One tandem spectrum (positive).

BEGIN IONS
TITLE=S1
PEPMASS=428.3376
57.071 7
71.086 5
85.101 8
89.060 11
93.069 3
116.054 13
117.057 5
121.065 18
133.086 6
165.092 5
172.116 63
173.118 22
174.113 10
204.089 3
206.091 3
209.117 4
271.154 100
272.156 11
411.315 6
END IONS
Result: Tentative composition C24H46NO5+. Estimated probability 0.84. Elutes at 10.6 min.
Peak formulas, by exact mass: 57.071 C4H9+ | 71.086 C5H11+ | 85.101 C6H13+ | 121.065 C8H9O+ | 165.092 C10H13O2+ | 174.113 C8H16NO3+ | 271.154 C14H23O5+ (C10H23N lost)

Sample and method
Organism or sample type: Streptomyces coelicolor
MS platform: ESI-qQTOF Impact II
Sample metadata: extract: ethyl acetate crude extract; method: positive mode LC-MS/MS; genotype: host without cluster; medium: A1 medium; strain: M1146
Project: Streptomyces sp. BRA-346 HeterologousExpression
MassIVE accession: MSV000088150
